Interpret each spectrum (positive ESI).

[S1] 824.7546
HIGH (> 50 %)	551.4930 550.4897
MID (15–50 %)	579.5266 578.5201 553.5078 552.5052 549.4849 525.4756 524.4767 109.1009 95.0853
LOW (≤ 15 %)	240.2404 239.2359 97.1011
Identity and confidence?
Small ions: 109.1009 C8H13+, 97.1011 C7H13+, 95.0853 C7H11+. Retention 70.7 min.

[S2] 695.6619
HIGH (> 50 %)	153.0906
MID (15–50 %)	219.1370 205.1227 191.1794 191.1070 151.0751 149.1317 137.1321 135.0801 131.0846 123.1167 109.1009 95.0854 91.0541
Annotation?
Candidate ion formulas, none certain: C43H87N2O4+ 0.59. If C43H87N2O4+: fragments: 219.1370 C14H19O2+, 205.1227 C13H17O2+, 191.1794 C14H23+, 191.1070 C12H15O2+, 153.0906 C9H13O2+, 151.0751 C9H11O2+, 149.1317 C11H17+, 137.1321 C10H17+, 135.0801 C9H11O+, 131.0846 C10H11+, 123.1167 C9H15+, 109.1009 C8H13+, 95.0854 C7H11+, 91.0541 C7H7+. Retention 70.0 min.

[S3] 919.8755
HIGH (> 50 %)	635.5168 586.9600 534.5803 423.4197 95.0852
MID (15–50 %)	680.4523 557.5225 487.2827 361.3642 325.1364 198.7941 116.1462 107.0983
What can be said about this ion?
Likely formula C58H111NO5 ([M+NH4]+, ion C58H115N2O5+). Retention 71.8 min.

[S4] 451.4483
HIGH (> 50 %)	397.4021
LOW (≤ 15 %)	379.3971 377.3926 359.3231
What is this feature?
Candidate ion formulas, none certain: C30H59O2+ 0.31. Retention 70.0 min.

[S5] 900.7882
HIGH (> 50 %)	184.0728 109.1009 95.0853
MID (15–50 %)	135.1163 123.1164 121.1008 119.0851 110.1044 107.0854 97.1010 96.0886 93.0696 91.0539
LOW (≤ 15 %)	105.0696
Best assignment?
Small ions: 135.1163 C10H15+, 123.1164 C9H15+, 121.1008 C9H13+, 119.0851 C9H11+, 109.1009 C8H13+, 107.0854 C8H11+, 105.0696 C8H9+, 97.1010 C7H13+, 95.0853 C7H11+, 93.0696 C7H9+, 91.0539 C7H7+. Retention 70.3 min.

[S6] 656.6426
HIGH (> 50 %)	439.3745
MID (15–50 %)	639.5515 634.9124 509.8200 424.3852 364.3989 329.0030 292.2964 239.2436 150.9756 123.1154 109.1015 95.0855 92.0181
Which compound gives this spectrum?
Small ions: 109.1015 C8H13+, 95.0855 C7H11+. Retention 70.2 min.

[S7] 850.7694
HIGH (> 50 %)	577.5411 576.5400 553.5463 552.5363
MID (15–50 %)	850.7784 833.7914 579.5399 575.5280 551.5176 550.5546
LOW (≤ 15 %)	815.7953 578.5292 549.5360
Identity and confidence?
Ion formula probably C53H102NO6+. The selected precursor is its M+2 isotope peak. Retention 70.8 min.

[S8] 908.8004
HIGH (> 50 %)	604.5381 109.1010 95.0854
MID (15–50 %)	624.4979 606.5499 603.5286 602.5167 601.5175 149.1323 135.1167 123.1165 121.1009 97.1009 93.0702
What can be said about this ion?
Small ions: 149.1323 C11H17+, 135.1167 C10H15+, 123.1165 C9H15+, 121.1009 C9H13+, 109.1010 C8H13+, 97.1009 C7H13+, 95.0854 C7H11+, 93.0702 C7H9+. Retention 71.7 min.

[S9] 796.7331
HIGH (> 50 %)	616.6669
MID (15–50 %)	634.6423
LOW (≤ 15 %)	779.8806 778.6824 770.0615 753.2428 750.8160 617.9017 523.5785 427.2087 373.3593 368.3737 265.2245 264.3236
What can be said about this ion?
Ion formula probably C49H98NO6+. Retention 70.6 min.

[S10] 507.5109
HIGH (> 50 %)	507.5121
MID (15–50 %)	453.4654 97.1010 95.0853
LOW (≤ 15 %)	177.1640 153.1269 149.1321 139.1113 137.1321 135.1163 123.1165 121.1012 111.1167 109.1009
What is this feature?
Ion formula probably C34H67O2+. Confidence 0.52. Retention 71.5 min.
Assigned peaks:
- m/z 95.0853 C7H11+
- m/z 97.1010 C7H13+
- m/z 109.1009 C8H13+
- m/z 111.1167 C8H15+
- m/z 121.1012 C9H13+
- m/z 123.1165 C9H15+
- m/z 135.1163 C10H15+
- m/z 137.1321 C10H17+
- m/z 139.1113 C9H15O+
- m/z 149.1321 C11H17+
- m/z 153.1269 C10H17O+
- m/z 177.1640 C13H21+
- m/z 453.4654 C30H61O2+
- m/z 507.5121 C34H67O2+ (precursor)

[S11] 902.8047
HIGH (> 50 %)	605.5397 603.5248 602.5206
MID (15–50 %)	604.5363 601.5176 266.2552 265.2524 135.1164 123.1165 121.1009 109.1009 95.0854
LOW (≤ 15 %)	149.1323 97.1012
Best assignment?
Small ions: 149.1323 C11H17+, 135.1164 C10H15+, 123.1165 C9H15+, 121.1009 C9H13+, 109.1009 C8H13+, 97.1012 C7H13+, 95.0854 C7H11+. Retention 70.9 min.

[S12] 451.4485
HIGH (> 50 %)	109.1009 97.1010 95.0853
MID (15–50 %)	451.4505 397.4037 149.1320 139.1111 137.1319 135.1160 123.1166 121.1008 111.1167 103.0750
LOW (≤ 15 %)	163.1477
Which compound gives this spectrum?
Ion formula probably C30H59O2+. This scan alone may not settle the call. Confidence 0.74. Retention 71.4 min.
Assigned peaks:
- m/z 95.0853 C7H11+
- m/z 97.1010 C7H13+
- m/z 103.0750 C5H11O2+
- m/z 109.1009 C8H13+
- m/z 111.1167 C8H15+
- m/z 121.1008 C9H13+
- m/z 123.1166 C9H15+
- m/z 135.1160 C10H15+
- m/z 137.1319 C10H17+
- m/z 139.1111 C9H15O+
- m/z 149.1320 C11H17+
- m/z 163.1477 C12H19+
- m/z 397.4037 C26H53O2+
- m/z 451.4505 C30H59O2+ (precursor)

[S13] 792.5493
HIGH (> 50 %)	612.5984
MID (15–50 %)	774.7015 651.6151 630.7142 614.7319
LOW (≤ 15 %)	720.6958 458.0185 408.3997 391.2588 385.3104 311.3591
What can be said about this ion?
Ion formula probably C45H79NO8P+. Much of the strong signal is not assigned to this ion. Retention 70.6 min.

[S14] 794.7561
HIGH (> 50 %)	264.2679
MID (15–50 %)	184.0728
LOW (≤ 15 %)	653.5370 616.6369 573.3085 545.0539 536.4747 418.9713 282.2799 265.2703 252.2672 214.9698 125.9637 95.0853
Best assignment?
Likely formula C50H99NO5 ([M+H]+, ion C50H100NO5+). Confidence 0.79. Retention 70.2 min.
Possible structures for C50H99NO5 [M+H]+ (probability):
- CCCCCCCCCCCCCC=CC(O)C(CO)NC(=O)CCCCCCCCCCCCCCCOCCCCCCCCCCCCCCCCO, p=17%
- CCCCCCCCCCCCCC=CC(O)C(CO)NC(=O)CCCCCCCCCCCCCCCCCCCCCCCCCCCCCOCCO (in silico), p=4%
- none of these, p=79%
Assigned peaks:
- m/z 184.0728 C9H12O4+•
- m/z 252.2672 C17H34N+
- m/z 264.2679 C18H34N+
- m/z 616.6369 C42H82NO+

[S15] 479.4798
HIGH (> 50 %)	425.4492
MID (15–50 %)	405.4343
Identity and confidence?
Ion formula probably C32H63O2+. This scan alone may not settle the call. Retention 71.0 min.

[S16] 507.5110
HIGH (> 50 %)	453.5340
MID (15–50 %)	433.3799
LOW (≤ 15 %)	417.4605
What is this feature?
Ion formula probably C34H67O2+. This scan alone may not settle the call. Much of the strong signal is not assigned to this ion. Retention 70.3 min.

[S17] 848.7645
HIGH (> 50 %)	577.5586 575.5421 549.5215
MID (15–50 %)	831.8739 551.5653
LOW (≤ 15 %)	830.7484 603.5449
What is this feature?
Composition C53H102NO6+; not identified further. This scan alone may not settle the call. Retention 70.7 min.

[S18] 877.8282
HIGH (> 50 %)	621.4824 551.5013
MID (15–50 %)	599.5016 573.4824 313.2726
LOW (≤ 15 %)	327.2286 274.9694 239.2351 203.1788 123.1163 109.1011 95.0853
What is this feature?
Ion formula probably C55H109N2O5+. This ion alone may not settle the call. Retention 70.6 min.

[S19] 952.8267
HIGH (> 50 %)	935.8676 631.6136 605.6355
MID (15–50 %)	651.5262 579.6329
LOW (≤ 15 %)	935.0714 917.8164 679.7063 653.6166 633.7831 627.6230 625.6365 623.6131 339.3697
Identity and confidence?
Composition C61H110NO6+; not identified further. Retention 71.7 min.

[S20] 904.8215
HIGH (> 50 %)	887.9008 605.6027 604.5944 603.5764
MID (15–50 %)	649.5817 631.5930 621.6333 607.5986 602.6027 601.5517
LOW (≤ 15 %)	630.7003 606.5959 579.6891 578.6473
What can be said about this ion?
Ion formula probably C57H108NO6+. The selected precursor is its M+2 isotope peak. Retention 71.6 min.

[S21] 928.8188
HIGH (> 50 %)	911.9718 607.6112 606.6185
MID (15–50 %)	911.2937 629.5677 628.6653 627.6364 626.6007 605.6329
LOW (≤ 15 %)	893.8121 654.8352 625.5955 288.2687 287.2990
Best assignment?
Ion formula probably C59H108NO6+. The selected precursor is its M+2 isotope peak. Retention 71.5 min.

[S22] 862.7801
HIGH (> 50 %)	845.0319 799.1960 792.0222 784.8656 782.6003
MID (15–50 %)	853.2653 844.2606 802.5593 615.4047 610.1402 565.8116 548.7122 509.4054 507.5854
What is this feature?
Composition C54H104NO6+; not identified further. This scan alone may not settle the call. Retention 71.3 min.

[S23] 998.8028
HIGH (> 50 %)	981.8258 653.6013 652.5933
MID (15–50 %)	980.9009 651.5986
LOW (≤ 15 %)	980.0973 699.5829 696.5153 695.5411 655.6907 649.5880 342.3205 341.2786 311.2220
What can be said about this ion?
Ion formula probably C65H106NO6+. Retention 70.1 min.

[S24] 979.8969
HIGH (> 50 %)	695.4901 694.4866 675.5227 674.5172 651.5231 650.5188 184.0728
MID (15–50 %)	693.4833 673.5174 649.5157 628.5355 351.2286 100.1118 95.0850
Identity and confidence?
Small ions: 100.1118 C6H14N+, 95.0850 C7H11+. Retention 70.3 min.

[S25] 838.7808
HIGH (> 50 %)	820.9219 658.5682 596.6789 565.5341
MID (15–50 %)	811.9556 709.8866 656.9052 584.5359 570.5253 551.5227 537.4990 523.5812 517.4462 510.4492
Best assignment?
Ion formula probably C52H104NO6+. This scan alone may not settle the call. Retention 71.8 min.

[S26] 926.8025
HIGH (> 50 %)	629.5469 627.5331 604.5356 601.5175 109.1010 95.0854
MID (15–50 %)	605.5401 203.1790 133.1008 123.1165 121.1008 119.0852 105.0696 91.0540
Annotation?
Ion formula probably C59H106NO6+. Retention 70.9 min.

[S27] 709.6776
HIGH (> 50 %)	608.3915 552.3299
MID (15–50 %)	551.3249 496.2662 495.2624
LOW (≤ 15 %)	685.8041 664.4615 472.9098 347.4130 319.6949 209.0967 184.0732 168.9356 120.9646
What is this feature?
Ion formula probably C44H89N2O4+. This ion alone may not settle the call. Much of the strong signal is not assigned to this ion. Retention 70.4 min.

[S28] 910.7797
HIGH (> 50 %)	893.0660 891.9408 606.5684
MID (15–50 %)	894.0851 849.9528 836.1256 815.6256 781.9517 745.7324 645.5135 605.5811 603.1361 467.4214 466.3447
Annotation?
Ion formula probably C58H104NO6+. Retention 70.9 min.

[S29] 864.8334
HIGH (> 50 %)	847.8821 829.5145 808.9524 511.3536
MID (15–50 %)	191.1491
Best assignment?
Ion formula probably C55H110NO5+. This scan alone may not settle the call. Retention 71.5 min.

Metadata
Sample origin: Mus musculus
Mass spectrometer: LTQ Orbitrap Velos
Study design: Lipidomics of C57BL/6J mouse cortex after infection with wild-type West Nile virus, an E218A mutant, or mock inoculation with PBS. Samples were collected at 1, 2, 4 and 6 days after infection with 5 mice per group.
Material: brain cortex
Strain: C57BL/6J
Time: 6 days
Method: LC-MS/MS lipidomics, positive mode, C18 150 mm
Extract: MPLEx chloroform/methanol, lipid phase
Treatment: wild-type West Nile virus
Data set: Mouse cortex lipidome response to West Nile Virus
Keywords: omics, lipidomics, WNV
